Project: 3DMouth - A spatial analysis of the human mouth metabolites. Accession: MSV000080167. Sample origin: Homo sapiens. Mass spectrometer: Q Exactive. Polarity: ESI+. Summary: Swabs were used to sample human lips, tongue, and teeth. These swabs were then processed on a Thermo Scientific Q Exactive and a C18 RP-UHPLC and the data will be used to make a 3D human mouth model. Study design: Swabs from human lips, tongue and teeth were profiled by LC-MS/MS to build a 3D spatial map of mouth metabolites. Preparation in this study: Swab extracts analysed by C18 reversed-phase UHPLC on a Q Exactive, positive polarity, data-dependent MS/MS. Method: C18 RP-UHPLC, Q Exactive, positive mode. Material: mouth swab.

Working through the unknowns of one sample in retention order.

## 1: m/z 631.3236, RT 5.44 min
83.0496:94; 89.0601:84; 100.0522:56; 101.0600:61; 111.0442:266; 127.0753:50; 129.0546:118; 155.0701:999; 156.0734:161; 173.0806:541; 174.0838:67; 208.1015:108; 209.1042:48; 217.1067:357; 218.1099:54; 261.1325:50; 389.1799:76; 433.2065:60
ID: By mass alone: 111.0442 C6H7O2+, 101.0600 C5H9O2+, 89.0601 C4H9O2+, 83.0496 C5H7O+. No formula scored well. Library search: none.

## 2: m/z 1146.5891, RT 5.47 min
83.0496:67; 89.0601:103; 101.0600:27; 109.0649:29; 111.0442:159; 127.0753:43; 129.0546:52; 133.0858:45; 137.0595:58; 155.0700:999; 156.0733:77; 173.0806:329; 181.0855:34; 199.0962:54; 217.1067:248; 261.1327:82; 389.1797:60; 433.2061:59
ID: Ion C52H92NO26+, likely [2M+NH4]+ of C26H44O13; structure open. Likely class: Carboxylic acids and derivatives. This ion alone may not settle the call. (p = 0.78).
Annotated peaks: 433.2061 C20H33O10+ | 389.1797 C18H29O9+ | 261.1327 C12H21O6+ | 217.1067 C10H17O5+ | 199.0962 C10H15O4+ | 173.0806 C8H13O4+ | 137.0595 C8H9O2+ | 129.0546 C6H9O3+ | 127.0753 C7H11O2+ | 111.0442 C6H7O2+ | 89.0601 C4H9O2+ | 83.0496 C5H7O+

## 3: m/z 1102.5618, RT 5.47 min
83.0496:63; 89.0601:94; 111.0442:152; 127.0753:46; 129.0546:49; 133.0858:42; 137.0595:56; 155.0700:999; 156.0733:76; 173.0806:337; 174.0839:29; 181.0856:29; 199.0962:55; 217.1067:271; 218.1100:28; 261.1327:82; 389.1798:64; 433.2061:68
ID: By mass alone: 111.0442 C6H7O2+, 89.0601 C4H9O2+, 83.0496 C5H7O+. No formula scored well. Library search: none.

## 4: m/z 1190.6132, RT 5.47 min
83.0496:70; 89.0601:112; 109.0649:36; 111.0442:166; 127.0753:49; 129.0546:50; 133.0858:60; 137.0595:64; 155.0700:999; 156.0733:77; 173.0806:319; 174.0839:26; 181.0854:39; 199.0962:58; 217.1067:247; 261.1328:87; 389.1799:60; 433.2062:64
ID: By mass alone: 111.0442 C6H7O2+, 89.0601 C4H9O2+, 83.0496 C5H7O+. No formula scored well. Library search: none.

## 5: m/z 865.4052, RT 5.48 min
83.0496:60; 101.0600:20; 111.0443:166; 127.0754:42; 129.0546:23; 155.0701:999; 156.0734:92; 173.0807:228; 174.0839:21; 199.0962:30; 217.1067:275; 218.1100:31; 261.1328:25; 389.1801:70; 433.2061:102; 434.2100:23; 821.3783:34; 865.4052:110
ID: Ion C40H65O20+, likely [M+H]+ of C40H64O20; structure open. (p = 0.81).
Annotated peaks: 865.4052 C40H65O20+ precursor | 433.2061 C20H33O10+ | 389.1801 C18H29O9+ | 217.1067 C10H17O5+ | 173.0807 C8H13O4+ | 127.0754 C7H11O2+ | 111.0443 C6H7O2+ | 83.0496 C5H7O+
Ranked candidates for C40H64O20 [M+H]+: O=C1CCCCC(=O)OCCOCCOC(=O)CCCCC(=O)OCCOCCOC(=O)CCCCC(=O)OCCOCCOC(=O)CCCCC(=O)OCCOCCO1 (in silico) 0.20 | other 0.80

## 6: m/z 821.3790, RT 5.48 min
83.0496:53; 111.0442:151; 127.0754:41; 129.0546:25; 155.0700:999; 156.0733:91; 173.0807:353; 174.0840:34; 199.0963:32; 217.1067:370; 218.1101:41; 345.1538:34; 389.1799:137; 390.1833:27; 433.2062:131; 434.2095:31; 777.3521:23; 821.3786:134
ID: Best ion formula, uncertain: C38H61O19+. (p = 0.58).
Annotated peaks: 821.3786 C38H61O19+ precursor | 433.2062 C20H33O10+ | 389.1799 C18H29O9+ | 217.1067 C10H17O5+ | 173.0807 C8H13O4+ | 127.0754 C7H11O2+ | 111.0442 C6H7O2+ | 83.0496 C5H7O+
Ranked candidates for C38H60O19 [M+H]+: O=C1CCCCC(=O)OCCOCCOC(=O)CCCCC(=O)OCCOC(=O)CCCCC(=O)OCCOCCOC(=O)CCCCC(=O)OCCOCCO1 (in silico) 0.18 | other 0.82

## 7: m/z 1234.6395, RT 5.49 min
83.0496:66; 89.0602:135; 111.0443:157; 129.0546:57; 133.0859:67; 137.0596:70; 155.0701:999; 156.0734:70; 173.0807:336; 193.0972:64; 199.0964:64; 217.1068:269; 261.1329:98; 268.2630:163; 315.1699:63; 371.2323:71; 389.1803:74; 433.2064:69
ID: Best ion formula, uncertain: C56H100NO28+. This ion alone may not settle the call. (p = 0.72).
Annotated peaks: 433.2064 C20H33O10+ | 389.1803 C18H29O9+ | 268.2630 C17H34NO+ | 261.1329 C12H21O6+ | 217.1068 C10H17O5+ | 199.0964 C10H15O4+ | 173.0807 C8H13O4+ | 137.0596 C8H9O2+ | 129.0546 C6H9O3+ | 111.0443 C6H7O2+ | 89.0602 C4H9O2+ | 83.0496 C5H7O+

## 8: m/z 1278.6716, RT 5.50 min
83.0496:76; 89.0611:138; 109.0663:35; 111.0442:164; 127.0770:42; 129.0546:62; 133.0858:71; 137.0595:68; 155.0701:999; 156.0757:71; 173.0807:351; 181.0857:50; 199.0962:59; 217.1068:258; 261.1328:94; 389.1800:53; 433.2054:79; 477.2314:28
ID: By mass alone: 111.0442 C6H7O2+, 83.0496 C5H7O+. No formula scored well. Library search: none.

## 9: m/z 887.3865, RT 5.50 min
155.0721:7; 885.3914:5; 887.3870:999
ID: Best ion formula, uncertain: C40H64NaO20+. A better scan would help confirm this.

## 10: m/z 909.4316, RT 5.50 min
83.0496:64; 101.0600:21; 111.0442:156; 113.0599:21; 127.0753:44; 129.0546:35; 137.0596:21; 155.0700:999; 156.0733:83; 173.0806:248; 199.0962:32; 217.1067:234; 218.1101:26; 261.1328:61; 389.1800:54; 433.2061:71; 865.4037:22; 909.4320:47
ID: By mass alone: 111.0442 C6H7O2+, 83.0496 C5H7O+. No formula scored well. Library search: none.

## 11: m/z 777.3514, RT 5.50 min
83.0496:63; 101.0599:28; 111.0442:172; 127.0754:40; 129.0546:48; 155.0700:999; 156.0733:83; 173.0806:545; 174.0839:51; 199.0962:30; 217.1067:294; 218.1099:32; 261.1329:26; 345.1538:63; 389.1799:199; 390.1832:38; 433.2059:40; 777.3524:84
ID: Best ion formula, uncertain: C36H57O18+. This ion alone may not settle the call. (p = 0.71).
Annotated peaks: 777.3524 C36H57O18+ precursor | 433.2059 C20H33O10+ | 389.1799 C18H29O9+ | 345.1538 C16H25O8+ | 217.1067 C10H17O5+ | 173.0806 C8H13O4+ | 129.0546 C6H9O3+ | 127.0754 C7H11O2+ | 111.0442 C6H7O2+ | 83.0496 C5H7O+

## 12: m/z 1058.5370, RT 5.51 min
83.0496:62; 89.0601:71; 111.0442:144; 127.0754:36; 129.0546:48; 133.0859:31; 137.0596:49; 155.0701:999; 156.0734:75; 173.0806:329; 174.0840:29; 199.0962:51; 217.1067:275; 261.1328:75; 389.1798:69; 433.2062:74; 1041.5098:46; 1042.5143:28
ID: Best ion formula, uncertain: C48H84NO24+. (p = 0.53).
Annotated peaks: 1041.5098 C48H81O24+ | 433.2062 C20H33O10+ | 389.1798 C18H29O9+ | 261.1328 C12H21O6+ | 217.1067 C10H17O5+ | 199.0962 C10H15O4+ | 173.0806 C8H13O4+ | 137.0596 C8H9O2+ | 129.0546 C6H9O3+ | 111.0442 C6H7O2+ | 89.0601 C4H9O2+ | 83.0496 C5H7O+

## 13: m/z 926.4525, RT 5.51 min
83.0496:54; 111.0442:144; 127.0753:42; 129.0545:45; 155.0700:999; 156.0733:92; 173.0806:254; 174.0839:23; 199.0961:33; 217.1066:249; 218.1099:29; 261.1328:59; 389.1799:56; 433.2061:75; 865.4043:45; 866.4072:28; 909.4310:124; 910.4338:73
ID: Mass differences fit NH3 to 909.4310. By mass alone: 111.0442 C6H7O2+, 83.0496 C5H7O+. No formula scored well. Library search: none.

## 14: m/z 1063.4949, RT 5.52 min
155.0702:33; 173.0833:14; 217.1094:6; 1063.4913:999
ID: Best ion formula, uncertain: C48H80NaO24+. This ion alone may not settle the call. (p = 0.75)

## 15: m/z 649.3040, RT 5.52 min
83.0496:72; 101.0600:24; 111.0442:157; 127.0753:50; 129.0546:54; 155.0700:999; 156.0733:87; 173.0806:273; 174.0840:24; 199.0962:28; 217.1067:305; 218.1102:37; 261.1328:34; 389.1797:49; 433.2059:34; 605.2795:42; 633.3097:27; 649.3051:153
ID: Best ion formula, uncertain: C30H49O15+. (p = 0.66).
Annotated peaks: 649.3051 C30H49O15+ precursor | 605.2795 C28H45O14+ | 389.1797 C18H29O9+ | 217.1067 C10H17O5+ | 173.0806 C8H13O4+ | 129.0546 C6H9O3+ | 127.0753 C7H11O2+ | 111.0442 C6H7O2+ | 83.0496 C5H7O+
Ranked candidates for C30H48O15 [M+H]+: O=C1CCCCC(=O)OCCOCCOC(=O)CCCCC(=O)OCCOCCOC(=O)CCCCC(=O)OCCOCCO1 (in silico) 0.22 | other 0.78
